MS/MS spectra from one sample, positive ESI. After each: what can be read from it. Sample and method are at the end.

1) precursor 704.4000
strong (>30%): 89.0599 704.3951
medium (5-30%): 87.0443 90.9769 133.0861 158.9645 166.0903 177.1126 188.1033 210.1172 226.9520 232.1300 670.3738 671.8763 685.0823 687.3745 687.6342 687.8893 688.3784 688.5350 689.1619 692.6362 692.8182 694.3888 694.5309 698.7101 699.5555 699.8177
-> Unknown. tR 0.6 min.

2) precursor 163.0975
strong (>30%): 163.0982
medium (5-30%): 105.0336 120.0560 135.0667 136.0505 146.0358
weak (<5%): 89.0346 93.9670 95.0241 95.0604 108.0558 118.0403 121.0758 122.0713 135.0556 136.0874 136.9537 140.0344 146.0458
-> Not annotated. tR 0.5 min.

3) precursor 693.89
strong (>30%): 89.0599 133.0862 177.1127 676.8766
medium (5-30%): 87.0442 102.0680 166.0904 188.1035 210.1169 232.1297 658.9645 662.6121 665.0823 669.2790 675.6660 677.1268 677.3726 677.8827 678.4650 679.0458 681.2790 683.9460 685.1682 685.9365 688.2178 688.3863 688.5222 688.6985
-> No confident match or formula. tR 0.7 min.

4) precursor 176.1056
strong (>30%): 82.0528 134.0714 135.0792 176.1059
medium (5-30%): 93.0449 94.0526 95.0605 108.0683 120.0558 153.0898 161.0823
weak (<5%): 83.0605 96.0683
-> No confident match or formula. tR 0.1 min.

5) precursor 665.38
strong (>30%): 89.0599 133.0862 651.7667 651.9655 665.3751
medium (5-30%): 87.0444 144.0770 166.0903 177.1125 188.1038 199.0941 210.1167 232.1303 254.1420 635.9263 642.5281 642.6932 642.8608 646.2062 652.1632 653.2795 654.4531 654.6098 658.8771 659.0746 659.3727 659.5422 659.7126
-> Unassigned. tR 0.6 min.

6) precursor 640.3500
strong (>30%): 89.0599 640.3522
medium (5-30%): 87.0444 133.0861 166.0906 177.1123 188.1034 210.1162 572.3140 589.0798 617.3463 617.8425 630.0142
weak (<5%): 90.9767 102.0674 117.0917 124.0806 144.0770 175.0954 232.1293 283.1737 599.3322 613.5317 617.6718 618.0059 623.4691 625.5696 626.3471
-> Unknown. tR 0.7 min.

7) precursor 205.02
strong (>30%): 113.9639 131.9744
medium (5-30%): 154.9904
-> Reads as inorganic or metal-containing ion. tR 0.6 min.

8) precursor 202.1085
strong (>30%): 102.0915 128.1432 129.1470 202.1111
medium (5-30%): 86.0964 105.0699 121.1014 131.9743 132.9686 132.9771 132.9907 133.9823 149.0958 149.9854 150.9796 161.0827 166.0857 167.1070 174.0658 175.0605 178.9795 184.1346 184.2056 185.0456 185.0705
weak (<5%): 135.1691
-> Unassigned. tR 0.5 min.

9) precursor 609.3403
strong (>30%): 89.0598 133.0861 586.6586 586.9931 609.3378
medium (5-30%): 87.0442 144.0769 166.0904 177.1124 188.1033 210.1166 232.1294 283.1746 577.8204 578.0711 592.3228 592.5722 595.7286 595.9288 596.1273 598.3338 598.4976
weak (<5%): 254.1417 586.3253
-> Unassigned. tR 0.6 min.

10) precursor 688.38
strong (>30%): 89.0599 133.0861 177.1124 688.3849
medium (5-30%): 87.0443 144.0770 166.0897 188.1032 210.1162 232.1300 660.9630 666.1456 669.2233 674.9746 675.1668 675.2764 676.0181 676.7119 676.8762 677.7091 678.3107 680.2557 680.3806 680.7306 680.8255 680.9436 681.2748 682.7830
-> Unknown. tR 0.7 min.

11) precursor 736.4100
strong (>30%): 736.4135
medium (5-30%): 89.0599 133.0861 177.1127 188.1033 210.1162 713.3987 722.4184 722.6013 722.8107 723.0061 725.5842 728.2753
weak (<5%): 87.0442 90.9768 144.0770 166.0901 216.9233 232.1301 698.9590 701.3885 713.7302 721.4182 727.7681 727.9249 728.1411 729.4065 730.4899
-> No annotation. tR 0.6 min.

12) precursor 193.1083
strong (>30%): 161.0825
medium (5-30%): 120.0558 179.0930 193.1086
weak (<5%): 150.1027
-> No confident match or formula. tR 0.4 min.

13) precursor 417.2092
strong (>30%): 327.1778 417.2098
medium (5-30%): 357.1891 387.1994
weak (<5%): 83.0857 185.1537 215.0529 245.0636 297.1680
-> Not annotated. tR 0.7 min.

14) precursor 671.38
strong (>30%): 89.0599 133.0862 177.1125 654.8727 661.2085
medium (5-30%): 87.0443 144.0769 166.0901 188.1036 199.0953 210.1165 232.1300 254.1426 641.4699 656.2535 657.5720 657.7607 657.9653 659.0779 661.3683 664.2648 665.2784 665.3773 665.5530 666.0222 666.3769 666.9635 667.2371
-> No confident match or formula. tR 0.6 min.

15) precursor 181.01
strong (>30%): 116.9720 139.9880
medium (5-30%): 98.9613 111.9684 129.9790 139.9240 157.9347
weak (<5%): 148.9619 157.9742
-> Reads as inorganic or metal-containing ion. tR 0.6 min.

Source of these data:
MS platform: Q-Exactive
Run details: run type: blank
Title: Pseudonitzschia Metabolomes
Tags: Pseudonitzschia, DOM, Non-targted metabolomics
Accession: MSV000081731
